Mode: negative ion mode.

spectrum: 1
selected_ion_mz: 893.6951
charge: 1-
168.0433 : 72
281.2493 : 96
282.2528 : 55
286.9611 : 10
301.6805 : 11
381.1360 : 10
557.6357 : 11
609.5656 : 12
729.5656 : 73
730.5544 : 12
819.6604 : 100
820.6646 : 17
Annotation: Tentatively the lipid SM 41:0;O4 (C46H95N2O8P, [M+CH3COO]-). This scan alone may not settle the call. RT 16.5 min. Collision energy 30.
Annotated peaks: 168.0433 C4H11NO4P-; 281.2493 C18H33O2-; 729.5656 C38H82O10P-; 819.6604 C45H92N2O8P- (C3H6O2 lost)

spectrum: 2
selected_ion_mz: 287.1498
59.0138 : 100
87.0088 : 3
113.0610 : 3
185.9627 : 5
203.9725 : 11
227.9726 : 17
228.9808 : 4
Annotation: Ion formula probably C14H23O6-. The spectrum may be mixed. RT 16.5 min. Collision energy 30.
Annotated peaks: 59.0138 C2H3O2-

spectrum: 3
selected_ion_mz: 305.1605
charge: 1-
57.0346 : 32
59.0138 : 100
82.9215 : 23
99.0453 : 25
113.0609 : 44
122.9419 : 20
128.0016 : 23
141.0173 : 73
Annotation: Ion formula probably C14H25O7-. This scan alone may not settle the call. The spectrum may be mixed. RT 16.5 min. Collision energy 30.
Annotated peaks: 57.0346 C3H5O-; 59.0138 C2H3O2-; 99.0453 C5H7O2-; 113.0609 C6H9O2-

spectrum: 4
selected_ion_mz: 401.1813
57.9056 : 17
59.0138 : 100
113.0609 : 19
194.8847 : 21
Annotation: Ion formula probably C19H29O9-. The spectrum may be mixed. RT 16.5 min. Collision energy 30.
Annotated peaks: 59.0138 C2H3O2-; 113.0609 C6H9O2-

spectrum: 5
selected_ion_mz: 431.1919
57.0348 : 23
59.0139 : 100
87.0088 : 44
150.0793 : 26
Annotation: Ion formula probably C20H31O10-. The spectrum may be mixed. RT 16.5 min. Collision energy 30.
Annotated peaks: 57.0348 C3H5O-; 59.0139 C2H3O2-; 87.0088 C3H3O3-

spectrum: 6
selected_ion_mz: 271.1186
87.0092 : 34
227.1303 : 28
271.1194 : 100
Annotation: The ion is C13H19O6-. This scan alone may not settle the call. RT 16.5 min. Collision energy 30.
Annotated peaks: 87.0092 C3H3O3-; 271.1194 precursor

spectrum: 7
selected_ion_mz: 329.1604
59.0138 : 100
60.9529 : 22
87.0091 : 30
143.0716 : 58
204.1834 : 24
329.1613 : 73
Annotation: Ion formula probably C16H25O7-. This scan alone may not settle the call. The spectrum may be mixed. RT 16.5 min. Collision energy 30.
Annotated peaks: 59.0138 C2H3O2-; 87.0091 C3H3O3-; 143.0716 C7H11O3-; 329.1613 precursor

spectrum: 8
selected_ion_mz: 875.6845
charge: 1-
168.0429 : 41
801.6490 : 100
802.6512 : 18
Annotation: Probably SM 41:1;O3, C46H93N2O7P, as [M+CH3COO]-. RT 16.5 min. Collision energy 30.
Annotated peaks: 168.0429 C4H11NO4P-; 801.6490 C45H90N2O7P- (C3H6O2 lost)

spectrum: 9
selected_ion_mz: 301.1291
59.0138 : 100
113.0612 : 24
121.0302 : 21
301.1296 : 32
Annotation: Ion formula probably C14H21O7-. This scan alone may not settle the call. The spectrum may be mixed. RT 16.5 min. Collision energy 30.
Annotated peaks: 59.0138 C2H3O2-; 113.0612 C6H9O2-; 121.0302 C7H5O2-; 301.1296 precursor

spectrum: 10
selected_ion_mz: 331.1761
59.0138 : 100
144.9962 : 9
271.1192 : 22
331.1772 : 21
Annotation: Ion formula probably C16H27O7-. The spectrum may be mixed. RT 16.5 min. Collision energy 30.
Annotated peaks: 59.0138 C2H3O2-; 271.1192 C13H19O6- (C3H8O lost); 331.1772 precursor

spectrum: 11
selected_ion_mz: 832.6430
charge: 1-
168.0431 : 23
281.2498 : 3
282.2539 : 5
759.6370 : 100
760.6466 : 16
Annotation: The ion is C46H91NO9P-. This scan alone may not settle the call. RT 16.5 min. Collision energy 30.

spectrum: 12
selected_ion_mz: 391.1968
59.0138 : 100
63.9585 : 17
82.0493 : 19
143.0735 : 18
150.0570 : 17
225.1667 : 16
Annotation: Ion formula probably C18H31O9-. This scan alone may not settle the call. RT 16.5 min. Collision energy 30.
Annotated peaks: 59.0138 C2H3O2-

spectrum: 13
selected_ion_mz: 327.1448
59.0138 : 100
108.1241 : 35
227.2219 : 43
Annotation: Ion formula probably C16H23O7-. This scan alone may not settle the call. The spectrum may be mixed. RT 16.5 min. Collision energy 30.
Annotated peaks: 59.0138 C2H3O2-

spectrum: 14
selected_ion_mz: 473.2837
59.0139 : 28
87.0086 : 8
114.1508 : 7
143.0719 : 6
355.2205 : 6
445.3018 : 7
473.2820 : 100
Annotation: Formula candidates: C27H41N2O3S- (58% of fragment height). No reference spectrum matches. The spectrum may be mixed. RT 16.5 min. Collision energy 30.

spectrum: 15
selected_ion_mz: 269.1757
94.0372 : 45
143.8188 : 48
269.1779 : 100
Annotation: Ion formula probably C15H25O4-. This scan alone may not settle the call. The spectrum may be mixed. RT 16.5 min. Collision energy 30.

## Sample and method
Organism or sample type: Caenorhabditis elegans
MS platform: Thermo Orbitrap ID-X Tribrid
Preparation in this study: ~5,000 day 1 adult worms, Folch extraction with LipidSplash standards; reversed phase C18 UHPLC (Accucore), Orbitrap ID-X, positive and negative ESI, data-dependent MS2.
Method: negative mode lipidomics, C18
Time: day 1 adult
Genotype: osm-8(dr170) mutant
Material: whole worms (day 1 adults)
Medium: NGM plates with OP50, 51 mM NaCl
Title: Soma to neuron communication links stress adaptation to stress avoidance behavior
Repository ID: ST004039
